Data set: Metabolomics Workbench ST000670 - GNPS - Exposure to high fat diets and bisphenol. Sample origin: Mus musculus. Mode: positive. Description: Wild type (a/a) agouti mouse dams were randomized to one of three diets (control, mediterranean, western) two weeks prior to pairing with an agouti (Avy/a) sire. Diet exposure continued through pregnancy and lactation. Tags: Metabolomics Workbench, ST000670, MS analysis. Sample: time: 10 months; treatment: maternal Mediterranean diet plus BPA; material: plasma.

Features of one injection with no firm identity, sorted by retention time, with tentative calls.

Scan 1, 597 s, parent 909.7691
909.7630 999 C57H101N2O6+ precursor
856.7368 613 C54H98NO6+ (loss of C3H3N)
839.7130 69 C54H95O6+ (loss of C3H6N2)
824.6837 24
818.7234 44 C51H96NO6+ (loss of C6H5N)
599.5010 266
597.4826 44 C34H65N2O6+
561.4844 50
559.4714 196
59.0624 59
Call: Ion formula probably C57H101N2O6+. This ion alone may not settle the call.

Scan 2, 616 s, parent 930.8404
930.8325 101
922.7814 106
905.7551 88
625.5153 271
623.5005 292
601.5169 999 C39H69O4+
575.5001 53 C37H67O4+
339.2883 75 C21H39O3+
337.2724 69 C21H37O3+
287.2363 41 C20H31O+
Call: Ion formula probably C59H112NO6+.

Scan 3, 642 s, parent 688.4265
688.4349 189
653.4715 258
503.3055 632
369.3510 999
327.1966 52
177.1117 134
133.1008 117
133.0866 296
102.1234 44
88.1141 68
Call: Candidate ion formulas, none certain: C35H62NO12+ (76% of fragment height). Small ions: 133.1008 C10H13+, 133.0866 C6H13O3+.

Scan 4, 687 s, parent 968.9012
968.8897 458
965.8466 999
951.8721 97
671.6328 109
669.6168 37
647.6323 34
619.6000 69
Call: The ion is C63H118NO5+. This ion alone may not settle the call. Much of the strong signal is not assigned to this ion.

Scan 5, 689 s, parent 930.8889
930.8831 999 C60H116NO5+ precursor
913.8561 185 C60H113O5+ (loss of NH3)
904.8666 620 C58H114NO5+ (loss of C2H2)
904.6974 118
633.6177 731 C42H81O3+
631.6025 289 C42H79O3+
617.5851 347 C41H77O3+
607.6020 635 C40H79O3+
589.5189 120 C38H69O4+
579.5392 126
Call: Ion formula probably C60H116NO5+.

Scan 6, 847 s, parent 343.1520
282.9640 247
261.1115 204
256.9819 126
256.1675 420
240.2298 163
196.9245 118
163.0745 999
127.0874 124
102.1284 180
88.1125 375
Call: Small ions: 127.0874 C6H11N2O+, 102.1284 C6H16N+, 88.1125 C5H14N+.

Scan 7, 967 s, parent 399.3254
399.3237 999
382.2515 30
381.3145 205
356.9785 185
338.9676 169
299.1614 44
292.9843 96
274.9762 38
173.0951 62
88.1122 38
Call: Mass differences fit H2O to 381.3145. Small ions: 88.1122 C5H14N+.
